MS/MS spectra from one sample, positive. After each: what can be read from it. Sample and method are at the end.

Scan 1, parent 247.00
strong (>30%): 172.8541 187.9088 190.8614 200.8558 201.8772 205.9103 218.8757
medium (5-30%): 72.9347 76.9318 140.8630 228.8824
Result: Reads as inorganic or metal-containing ion. A better scan would help confirm this. Elutes at 19.5 min.

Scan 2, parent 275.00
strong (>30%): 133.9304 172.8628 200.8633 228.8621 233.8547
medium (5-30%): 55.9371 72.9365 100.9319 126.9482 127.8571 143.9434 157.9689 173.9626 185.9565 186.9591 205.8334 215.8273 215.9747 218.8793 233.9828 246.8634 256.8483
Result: Reads as inorganic or metal-containing ion. Elutes at 19.5 min.

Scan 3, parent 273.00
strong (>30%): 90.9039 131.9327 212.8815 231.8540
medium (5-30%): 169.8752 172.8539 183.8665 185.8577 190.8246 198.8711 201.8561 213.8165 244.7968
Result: Reads as inorganic or metal-containing ion. A better scan would help confirm this. The spectrum may be mixed. Elutes at 19.5 min.

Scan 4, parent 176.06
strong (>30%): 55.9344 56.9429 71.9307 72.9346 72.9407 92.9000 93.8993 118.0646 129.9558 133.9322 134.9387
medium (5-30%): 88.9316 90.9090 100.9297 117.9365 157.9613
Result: Reads as inorganic or metal-containing ion. Elutes at 19.5 min.

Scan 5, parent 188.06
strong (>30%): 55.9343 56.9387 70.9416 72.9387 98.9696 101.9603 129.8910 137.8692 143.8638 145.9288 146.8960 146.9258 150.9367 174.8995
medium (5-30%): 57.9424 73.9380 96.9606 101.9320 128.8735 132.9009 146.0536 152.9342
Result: Reads as inorganic or metal-containing ion. A better scan would help confirm this. Elutes at 19.5 min.

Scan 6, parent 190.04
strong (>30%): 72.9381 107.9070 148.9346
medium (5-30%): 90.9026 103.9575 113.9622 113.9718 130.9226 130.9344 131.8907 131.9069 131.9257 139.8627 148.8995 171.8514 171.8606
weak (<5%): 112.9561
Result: Reads as inorganic or metal-containing ion. Elutes at 19.5 min.

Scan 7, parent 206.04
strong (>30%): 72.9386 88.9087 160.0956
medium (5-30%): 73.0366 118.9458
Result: Reads as inorganic or metal-containing ion. A better scan would help confirm this. Elutes at 19.5 min.

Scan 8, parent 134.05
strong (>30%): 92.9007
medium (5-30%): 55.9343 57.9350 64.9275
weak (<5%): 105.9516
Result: Reads as inorganic or metal-containing ion. Elutes at 19.5 min.

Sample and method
Source: Mus musculus
Acquired on: ABI Sciex 5600 TripleTOF
Study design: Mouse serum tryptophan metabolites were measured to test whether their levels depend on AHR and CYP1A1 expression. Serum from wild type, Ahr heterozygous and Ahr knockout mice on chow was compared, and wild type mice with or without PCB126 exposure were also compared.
Treatment: none (chow diet)
Material: serum
Genotype: Ahr heterozygous (Ahr+/-)
Sample: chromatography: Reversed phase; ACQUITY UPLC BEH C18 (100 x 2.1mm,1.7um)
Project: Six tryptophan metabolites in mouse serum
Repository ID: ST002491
